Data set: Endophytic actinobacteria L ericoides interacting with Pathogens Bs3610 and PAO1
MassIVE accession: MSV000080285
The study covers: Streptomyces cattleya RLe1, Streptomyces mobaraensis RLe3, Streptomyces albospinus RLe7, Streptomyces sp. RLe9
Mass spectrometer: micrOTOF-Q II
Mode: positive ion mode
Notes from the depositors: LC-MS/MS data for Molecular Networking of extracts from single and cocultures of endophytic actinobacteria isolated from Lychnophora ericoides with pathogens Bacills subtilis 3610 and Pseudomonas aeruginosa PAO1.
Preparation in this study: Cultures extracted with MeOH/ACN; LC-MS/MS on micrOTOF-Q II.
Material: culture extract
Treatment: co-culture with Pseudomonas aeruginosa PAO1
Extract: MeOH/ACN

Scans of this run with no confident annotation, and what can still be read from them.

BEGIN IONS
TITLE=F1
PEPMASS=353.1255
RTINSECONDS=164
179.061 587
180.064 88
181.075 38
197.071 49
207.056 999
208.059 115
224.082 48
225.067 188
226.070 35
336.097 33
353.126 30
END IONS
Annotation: Ranked ion formulas (unconfirmed): C18H17N4O4+ 0.71. The first would be C18H16N4O4 as [M+H]+. Under C18H17N4O4+: main product ions: 225.067 C13H9N2O2+, 224.082 C13H10N3O+, 207.056 C13H7N2O+, 197.071 C12H9N2O+, 179.061 C12H7N2+. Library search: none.

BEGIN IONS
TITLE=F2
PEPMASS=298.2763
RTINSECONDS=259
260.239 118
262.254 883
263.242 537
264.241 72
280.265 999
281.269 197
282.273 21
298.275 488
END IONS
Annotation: Tentatively the lipid SPB 18:2;O2 (C18H35NO2, [M+H]+). Confidence 0.58.
Fragment ions: 262.254 = C18H32N+ (loss of 2 H2O) | 280.265 = C18H34NO+ (loss of H2O) | 298.275 = C18H36NO2+ precursor

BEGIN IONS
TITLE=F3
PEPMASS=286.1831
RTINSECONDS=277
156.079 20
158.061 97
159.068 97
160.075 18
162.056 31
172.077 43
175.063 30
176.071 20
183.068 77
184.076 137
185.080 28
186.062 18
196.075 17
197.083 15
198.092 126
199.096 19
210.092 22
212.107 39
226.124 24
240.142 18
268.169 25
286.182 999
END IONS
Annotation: Mass differences fit C2H6O to 240.142. Ranked ion formulas (unconfirmed): C18H24NO2+ 0.73. The first would be C18H23NO2 as [M+H]+. Under C18H24NO2+: fragment formulas: 268.169 C18H22NO+, 226.124 C15H16NO+, 212.107 C14H14NO+, 198.092 C13H12NO+, 184.076 C12H10NO+, 176.071 C10H10NO2+, 172.077 C11H10NO+, 162.056 C9H8NO2+, 158.061 C10H8NO+. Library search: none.

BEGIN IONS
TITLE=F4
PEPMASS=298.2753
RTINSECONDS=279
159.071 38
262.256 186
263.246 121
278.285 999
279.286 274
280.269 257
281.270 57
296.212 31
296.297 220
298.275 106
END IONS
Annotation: Ion formula probably C18H36NO2+. Much of the strong signal is not assigned to this ion.

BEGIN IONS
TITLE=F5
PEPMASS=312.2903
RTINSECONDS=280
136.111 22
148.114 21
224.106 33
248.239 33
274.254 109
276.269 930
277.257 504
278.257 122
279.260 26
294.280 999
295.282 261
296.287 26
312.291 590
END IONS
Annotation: Mass differences fit H2O to 294.280, 2 H2O to 276.269. No formula scored well. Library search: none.

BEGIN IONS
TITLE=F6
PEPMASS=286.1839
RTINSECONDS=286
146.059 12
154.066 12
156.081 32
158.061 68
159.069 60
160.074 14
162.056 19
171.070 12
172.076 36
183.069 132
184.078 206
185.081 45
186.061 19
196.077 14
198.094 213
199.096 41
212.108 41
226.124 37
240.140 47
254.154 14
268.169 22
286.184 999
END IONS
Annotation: [M+H]+ of C18H23NO2; best candidate, uncertain: 1-hydroxy-2-(non-1-en-1-yl)quinolin-4-one, CCCCCCCC=Cc1cc(=O)c2ccccc2n1O. Class: Quinolines and derivatives. Confidence 0.57.
Fragment ions: 154.066 = C11H8N+ | 156.081 = C11H10N+ | 158.061 = C10H8NO+ | 162.056 = C9H8NO2+ | 172.076 = C11H10NO+ | 184.078 = C12H10NO+ | 198.094 = C13H12NO+ (loss of C5H12O) | 212.108 = C14H14NO+ (loss of C4H10O) | 226.124 = C15H16NO+ (loss of C3H8O) | 240.140 = C16H18NO+ (loss of C2H6O) | 254.154 = C17H20NO+ (loss of CH4O) | 268.169 = C18H22NO+ (loss of H2O) | 286.184 = C18H24NO2+ precursor
Ranked candidates for C18H23NO2 [M+H]+: 1-hydroxy-2-(non-1-en-1-yl)quinolin-4-one, CCCCCCCC=Cc1cc(=O)c2ccccc2n1O 0.57 | CCCCCC=CCc1c(C)c(O)c2ccccc2[n+]1[O-] 0.17 | other 0.26

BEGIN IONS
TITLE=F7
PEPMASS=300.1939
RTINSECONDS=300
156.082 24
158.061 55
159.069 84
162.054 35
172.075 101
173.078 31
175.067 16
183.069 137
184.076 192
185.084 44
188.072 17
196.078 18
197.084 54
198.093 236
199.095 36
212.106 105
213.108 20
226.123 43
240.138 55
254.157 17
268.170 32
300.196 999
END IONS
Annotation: Mass differences fit CH4O to 268.170. Ranked ion formulas (unconfirmed): C19H26NO2+ 0.23. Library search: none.

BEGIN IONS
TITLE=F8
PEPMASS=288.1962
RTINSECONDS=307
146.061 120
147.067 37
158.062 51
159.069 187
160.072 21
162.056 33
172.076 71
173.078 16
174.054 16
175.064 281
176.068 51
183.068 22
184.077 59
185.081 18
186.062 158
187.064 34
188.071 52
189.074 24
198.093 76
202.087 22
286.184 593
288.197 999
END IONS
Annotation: Composition C18H26NO2+; not identified further.

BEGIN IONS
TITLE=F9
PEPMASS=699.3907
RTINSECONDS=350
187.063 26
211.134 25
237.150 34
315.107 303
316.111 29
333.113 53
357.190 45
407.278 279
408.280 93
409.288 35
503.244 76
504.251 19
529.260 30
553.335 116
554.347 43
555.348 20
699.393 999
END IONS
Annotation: Ion C34H60NaO13+, likely [M+Na]+ of C34H60O13; structure open. Class: Fatty Acyls. Confidence 0.98.
Fragment ions: 211.134 = C12H19O3+ | 237.150 = C14H21O3+ | 529.260 = C24H42NaO11+ | 553.335 = C28H50NaO9+ | 699.393 = C34H60NaO13+ precursor
Ranked candidates for C34H60O13 [M+Na]+: CCCCCCCC=CC(CC(=O)O)OC(=O)CC(CCCCCCC)OC1OC(C)C(O)C(O)C1OC1OC(C)C(O)C(O)C1O (in silico) 0.12 | other 0.88

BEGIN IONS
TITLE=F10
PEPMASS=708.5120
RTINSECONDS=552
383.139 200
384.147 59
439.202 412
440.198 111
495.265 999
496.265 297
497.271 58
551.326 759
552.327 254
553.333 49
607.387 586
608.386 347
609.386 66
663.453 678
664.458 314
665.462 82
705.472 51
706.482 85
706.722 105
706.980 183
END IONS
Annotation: Mass differences fit C2H7N to 663.453. Ranked ion formulas (unconfirmed): C37H76NO7P2+ 0.13. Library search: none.
